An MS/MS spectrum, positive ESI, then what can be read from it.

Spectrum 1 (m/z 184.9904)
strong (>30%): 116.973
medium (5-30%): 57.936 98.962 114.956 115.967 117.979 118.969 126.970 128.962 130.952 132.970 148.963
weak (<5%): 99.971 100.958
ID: Likely inorganic or metal-containing ion. This scan alone may not settle the call. Estimated probability 0.75. Eluted at 11.0 min.

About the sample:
Organism or sample type: Homo sapiens
Instrument: maXis
Preparation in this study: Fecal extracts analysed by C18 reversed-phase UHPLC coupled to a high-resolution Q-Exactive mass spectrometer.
Run details: material: feces; clinical group: ulcerative colitis
Dataset: IBD Severity Part 2 Human Samples
Keywords: Human, IBD, Fecal, Serum
